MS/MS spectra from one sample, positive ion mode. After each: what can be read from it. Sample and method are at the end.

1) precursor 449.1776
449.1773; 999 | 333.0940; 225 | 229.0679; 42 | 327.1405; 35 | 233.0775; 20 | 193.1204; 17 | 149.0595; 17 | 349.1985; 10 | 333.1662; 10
No confident formula. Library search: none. RT = 4.1 min

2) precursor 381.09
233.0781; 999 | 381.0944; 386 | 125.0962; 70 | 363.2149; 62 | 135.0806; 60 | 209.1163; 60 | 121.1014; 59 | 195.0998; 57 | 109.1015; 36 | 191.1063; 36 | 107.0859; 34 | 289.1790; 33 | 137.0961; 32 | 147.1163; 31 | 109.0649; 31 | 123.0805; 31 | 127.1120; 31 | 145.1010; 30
Fragments with one fitting formula: 135.0806 C9H11O+, 125.0962 C8H13O+. No confident formula. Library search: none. RT = 4.1 min

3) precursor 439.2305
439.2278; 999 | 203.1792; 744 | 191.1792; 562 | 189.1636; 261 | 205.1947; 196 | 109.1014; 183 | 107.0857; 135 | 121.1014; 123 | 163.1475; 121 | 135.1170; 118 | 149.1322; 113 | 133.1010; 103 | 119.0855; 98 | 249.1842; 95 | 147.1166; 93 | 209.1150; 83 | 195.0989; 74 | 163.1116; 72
Fragments with one fitting formula: 163.1475 C12H19+, 163.1116 C11H15O+, 149.1322 C11H17+, 147.1166 C11H15+, 135.1170 C10H15+, 133.1010 C10H13+, 119.0855 C9H11+, 109.1014 C8H13+, 107.0857 C8H11+. No confident formula. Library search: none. RT = 4.0 min

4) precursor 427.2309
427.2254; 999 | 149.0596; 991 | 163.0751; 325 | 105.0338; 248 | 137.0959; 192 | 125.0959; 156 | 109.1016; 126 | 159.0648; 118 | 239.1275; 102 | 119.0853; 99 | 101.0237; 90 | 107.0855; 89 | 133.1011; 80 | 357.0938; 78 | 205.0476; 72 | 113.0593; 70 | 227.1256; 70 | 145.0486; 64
Fragments with one fitting formula: 137.0959 C9H13O+, 133.1011 C10H13+, 125.0959 C8H13O+, 119.0853 C9H11+, 113.0593 C6H9O2+, 109.1016 C8H13+, 107.0855 C8H11+, 101.0237 C4H5O3+. No confident formula. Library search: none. RT = 4.1 min

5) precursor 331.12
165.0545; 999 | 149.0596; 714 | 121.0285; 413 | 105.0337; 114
No confident formula. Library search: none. RT = 4.1 min

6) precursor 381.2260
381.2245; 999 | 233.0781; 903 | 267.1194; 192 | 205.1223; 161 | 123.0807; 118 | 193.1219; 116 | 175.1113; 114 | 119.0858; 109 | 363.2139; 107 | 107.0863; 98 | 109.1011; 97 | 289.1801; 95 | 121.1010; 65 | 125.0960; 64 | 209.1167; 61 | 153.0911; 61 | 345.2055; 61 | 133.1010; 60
Fragments with one fitting formula: 153.0911 C9H13O2+, 133.1010 C10H13+, 125.0960 C8H13O+, 123.0807 C8H11O+, 119.0858 C9H11+, 109.1011 C8H13+. No confident formula. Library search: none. RT = 4.0 min

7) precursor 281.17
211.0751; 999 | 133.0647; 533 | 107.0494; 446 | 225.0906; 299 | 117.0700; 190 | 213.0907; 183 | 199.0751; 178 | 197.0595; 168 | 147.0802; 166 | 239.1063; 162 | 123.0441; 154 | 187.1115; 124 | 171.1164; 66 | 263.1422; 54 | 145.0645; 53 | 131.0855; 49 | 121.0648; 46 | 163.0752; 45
Fragments with one fitting formula: 117.0700 C9H9+, 107.0494 C7H7O+. No confident formula. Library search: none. RT = 4.0 min

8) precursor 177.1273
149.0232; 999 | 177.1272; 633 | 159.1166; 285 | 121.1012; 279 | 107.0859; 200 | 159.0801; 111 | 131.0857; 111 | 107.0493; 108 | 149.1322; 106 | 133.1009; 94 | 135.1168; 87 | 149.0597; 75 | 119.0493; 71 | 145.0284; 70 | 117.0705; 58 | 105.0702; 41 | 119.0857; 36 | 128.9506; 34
Fragments with one fitting formula: 159.1166 C12H15+, 149.1322 C11H17+, 135.1168 C10H15+, 133.1009 C10H13+, 131.0857 C10H11+, 107.0859 C8H11+, 107.0493 C7H7O+. No confident formula. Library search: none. RT = 4.1 min

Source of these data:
Listed for the study as a whole: Homo sapiens, Felis catus
Mass spectrometer: qExactive
Extract: 70% methanol swab extract
Method: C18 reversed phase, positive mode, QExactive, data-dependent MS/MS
Data set: Fermentation Festival Samples GNPS
Keywords: Fermentation
MassIVE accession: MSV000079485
